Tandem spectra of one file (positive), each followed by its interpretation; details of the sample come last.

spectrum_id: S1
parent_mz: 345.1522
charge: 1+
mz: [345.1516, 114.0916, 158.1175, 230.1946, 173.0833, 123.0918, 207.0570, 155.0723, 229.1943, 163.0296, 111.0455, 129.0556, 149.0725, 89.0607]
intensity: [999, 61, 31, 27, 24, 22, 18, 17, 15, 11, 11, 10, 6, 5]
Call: Ion formula probably C14H26NaO8+. A better scan would help confirm this. Retention 158 s.

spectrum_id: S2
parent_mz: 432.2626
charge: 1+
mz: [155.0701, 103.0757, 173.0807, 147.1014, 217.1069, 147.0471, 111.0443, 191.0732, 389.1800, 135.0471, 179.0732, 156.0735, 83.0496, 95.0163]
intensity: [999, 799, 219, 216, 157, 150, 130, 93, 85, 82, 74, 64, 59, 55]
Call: Not annotated. Retention 163 s.

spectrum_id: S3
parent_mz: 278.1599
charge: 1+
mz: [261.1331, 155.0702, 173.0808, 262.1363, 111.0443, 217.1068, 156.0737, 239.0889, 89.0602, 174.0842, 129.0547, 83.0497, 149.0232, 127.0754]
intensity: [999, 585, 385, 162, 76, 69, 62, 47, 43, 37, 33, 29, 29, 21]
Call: Tentatively 1,4,7,10-tetraoxacyclohexadecane-11,16-dione, O=C1CCCCC(=O)OCCOCCOCCO1 (C12H20O6, [M+NH4]+). Retention 157 s.
Chance of each structure for C12H20O6 [M+NH4]+: 1,4,7,10-tetraoxacyclohexadecane-11,16-dione, O=C1CCCCC(=O)OCCOCCOCCO1 0.61 | not listed 0.39
Annotated peaks: 89.0602: C4H9O2+ | 111.0443: C6H7O2+ | 217.1068: C10H17O5+ loss of C2H7NO | 261.1331: C12H21O6+ loss of NH3

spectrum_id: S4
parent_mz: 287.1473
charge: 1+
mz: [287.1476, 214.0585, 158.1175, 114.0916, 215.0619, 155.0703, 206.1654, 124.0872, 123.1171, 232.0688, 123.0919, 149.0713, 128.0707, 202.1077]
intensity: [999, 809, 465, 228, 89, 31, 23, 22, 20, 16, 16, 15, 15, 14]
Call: Ion formula probably C13H20N4NaO2+. This ion alone may not settle the call. Retention 157 s.
Annotated peaks: 114.0916: C6H12NO+ | 158.1175: C8H16NO2+ | 214.0585: C9H9N3NaO2+ loss of C4H11N | 287.1476: C13H20N4NaO2+ (precursor)

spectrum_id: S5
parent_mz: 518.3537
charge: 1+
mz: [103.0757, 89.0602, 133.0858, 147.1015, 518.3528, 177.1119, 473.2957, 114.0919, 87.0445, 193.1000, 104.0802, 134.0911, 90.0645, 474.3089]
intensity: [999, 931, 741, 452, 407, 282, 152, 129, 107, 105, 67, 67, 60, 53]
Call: Neutral losses: C2H7N to 473.2957. Small ions: 89.0602 C4H9O2+, 87.0445 C4H7O2+. Retention 160 s.

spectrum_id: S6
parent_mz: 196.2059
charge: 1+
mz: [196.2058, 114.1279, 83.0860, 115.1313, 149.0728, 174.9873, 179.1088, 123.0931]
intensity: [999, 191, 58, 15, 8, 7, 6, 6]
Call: Likely N,N-Dicyclohexylmethylamine, CN(C1CCCCC1)C1CCCCC1 (C13H25N, [M+H]+). Likely class: Organonitrogen compounds. Retention 160 s.
Chance of each structure for C13H25N [M+H]+: N,N-Dicyclohexylmethylamine, CN(C1CCCCC1)C1CCCCC1 0.88 | N-hept-6-enylcyclohexanamine, C=CCCCCCNC1CCCCC1 0.05 | not listed 0.07
Annotated peaks: 83.0860: C6H11+ | 114.1279: C7H16N+ loss of C6H10 | 196.2058: C13H26N+ (precursor)

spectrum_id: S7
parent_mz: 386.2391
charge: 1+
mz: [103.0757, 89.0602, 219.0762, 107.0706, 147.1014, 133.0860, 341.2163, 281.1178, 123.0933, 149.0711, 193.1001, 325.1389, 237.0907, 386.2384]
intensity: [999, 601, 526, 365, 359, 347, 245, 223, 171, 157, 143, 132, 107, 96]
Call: Ion formula probably C16H36NO9+. Retention 162 s.
Chance of each structure for C16H32O9 [M+NH4]+: COCCOCCOCCOCCOCCOCCOCCC(=O)O 0.10 | COCCOCCOCCOCCOCCOCCOCCOC=O 0.05 | not listed 0.85
Annotated peaks: 89.0602: C4H9O2+ | 103.0757: C5H11O2+ | 107.0706: C4H11O3+ | 133.0860: C6H13O3+ | 147.1014: C7H15O3+ | 193.1001: C15H13+ | 341.2163: C15H33O8+ loss of CH3NO | 386.2384: C16H36NO9+ (precursor)

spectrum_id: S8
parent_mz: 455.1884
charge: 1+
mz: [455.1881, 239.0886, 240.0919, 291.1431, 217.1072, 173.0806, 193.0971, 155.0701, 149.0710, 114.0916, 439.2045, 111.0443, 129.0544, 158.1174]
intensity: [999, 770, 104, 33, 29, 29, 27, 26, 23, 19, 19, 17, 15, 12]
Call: Ion formula probably C20H32NaO10+. Retention 160 s.

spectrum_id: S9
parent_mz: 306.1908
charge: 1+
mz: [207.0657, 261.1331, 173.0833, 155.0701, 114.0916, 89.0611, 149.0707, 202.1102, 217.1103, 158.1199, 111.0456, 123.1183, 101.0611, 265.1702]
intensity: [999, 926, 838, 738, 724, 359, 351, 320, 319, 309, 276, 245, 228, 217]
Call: Neutral losses: C2H7N to 261.1331. Small ions: 123.1183 C9H15+, 89.0611 C4H9O2+. Retention 160 s.

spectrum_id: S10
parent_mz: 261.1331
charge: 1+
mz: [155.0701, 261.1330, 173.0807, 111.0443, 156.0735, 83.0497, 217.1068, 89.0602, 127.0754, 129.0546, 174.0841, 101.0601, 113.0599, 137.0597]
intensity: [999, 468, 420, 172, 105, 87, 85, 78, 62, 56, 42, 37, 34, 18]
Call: Reads as magnesium adduct ion (MgC12H19N3O2+). Retention 163 s.

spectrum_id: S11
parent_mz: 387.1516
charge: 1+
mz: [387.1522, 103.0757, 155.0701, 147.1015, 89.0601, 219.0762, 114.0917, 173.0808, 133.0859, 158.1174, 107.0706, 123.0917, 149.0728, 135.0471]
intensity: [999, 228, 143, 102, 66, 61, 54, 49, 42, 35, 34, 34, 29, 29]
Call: Ion formula probably C18H24N2NaO6+. This ion alone may not settle the call. Retention 159 s.
Annotated peaks: 89.0601: C4H9O2+ | 103.0757: C5H11O2+ | 107.0706: C4H11O3+ | 114.0917: C6H12NO+ | 123.0917: C7H11N2+ | 133.0859: C6H13O3+ | 147.1015: C7H15O3+ | 149.0728: C8H9N2O+ | 158.1174: C8H16NO2+ | 387.1522: C18H24N2NaO6+ (precursor)

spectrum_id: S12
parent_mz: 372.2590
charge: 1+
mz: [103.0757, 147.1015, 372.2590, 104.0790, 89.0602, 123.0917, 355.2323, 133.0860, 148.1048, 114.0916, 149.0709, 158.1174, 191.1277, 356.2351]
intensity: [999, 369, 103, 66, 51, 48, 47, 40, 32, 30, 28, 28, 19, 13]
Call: Likely COCCOCCOCCOCCOCCOCCOCCOC (C16H34O8, [M+NH4]+). Retention 158 s.
Chance of each structure for C16H34O8 [M+NH4]+: COCCOCCOCCOCCOCCOCCOCCOC 0.80 | not listed 0.20
Annotated peaks: 89.0602: C4H9O2+ | 103.0757: C5H11O2+ | 133.0860: C6H13O3+ | 147.1015: C7H15O3+ | 355.2323: C16H35O8+ loss of NH3 | 372.2590: C16H38NO8+ (precursor)

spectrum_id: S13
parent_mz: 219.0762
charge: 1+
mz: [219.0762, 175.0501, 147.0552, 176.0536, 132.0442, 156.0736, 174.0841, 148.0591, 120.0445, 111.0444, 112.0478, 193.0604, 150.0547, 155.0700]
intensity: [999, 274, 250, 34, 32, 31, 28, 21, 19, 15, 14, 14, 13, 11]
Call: C11H11N2O3+; most likely C11H10N2O3 as [M+H]+. No structure assigned. Retention 164 s.
Annotated peaks: 111.0444: C6H7O2+ | 120.0445: C7H6NO+ loss of C4H5NO2 | 132.0442: C8H6NO+ loss of C3H5NO2 | 147.0552: C8H7N2O+ loss of C3H4O2 | 150.0547: C8H8NO2+ loss of C3H3NO | 175.0501: C9H7N2O2+ loss of C2H4O | 193.0604: C9H9N2O3+ loss of C2H2 | 219.0762: C11H11N2O3+ (precursor)

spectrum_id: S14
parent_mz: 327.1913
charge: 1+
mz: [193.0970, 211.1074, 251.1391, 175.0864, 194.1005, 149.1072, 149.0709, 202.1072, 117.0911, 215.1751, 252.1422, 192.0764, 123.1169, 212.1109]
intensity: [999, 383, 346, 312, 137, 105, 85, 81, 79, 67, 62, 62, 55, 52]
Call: Tentative formulas, best first: C16H27N2O5+ 0.30. Retention 160 s.

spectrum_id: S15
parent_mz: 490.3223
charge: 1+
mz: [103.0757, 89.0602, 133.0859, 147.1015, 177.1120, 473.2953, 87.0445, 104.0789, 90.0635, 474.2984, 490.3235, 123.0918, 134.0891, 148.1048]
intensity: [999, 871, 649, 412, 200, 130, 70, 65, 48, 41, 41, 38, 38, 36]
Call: Likely COCCOCCOCCOCCOCCOCCOCCOCCOCCOCCO (C21H44O11, [M+NH4]+). Retention 162 s.
Chance of each structure for C21H44O11 [M+NH4]+: COCCOCCOCCOCCOCCOCCOCCOCCOCCOCCO 0.75 | not listed 0.25
Annotated peaks: 87.0445: C4H7O2+ | 89.0602: C4H9O2+ | 103.0757: C5H11O2+ | 133.0859: C6H13O3+ | 147.1015: C7H15O3+ | 177.1120: C8H17O4+ | 473.2953: C21H45O11+ loss of NH3 | 490.3235: C21H48NO11+ (precursor)

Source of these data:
Sample origin: Homo sapiens
Acquired on: Q Exactive
Study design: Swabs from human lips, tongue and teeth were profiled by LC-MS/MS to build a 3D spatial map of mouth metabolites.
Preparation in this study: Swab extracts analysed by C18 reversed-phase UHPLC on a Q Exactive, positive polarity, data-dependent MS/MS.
Material: mouth swab
Method: C18 RP-UHPLC, Q Exactive, positive mode
Study: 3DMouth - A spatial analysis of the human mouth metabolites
Tags: Human, Swab, Mouth, Teeth
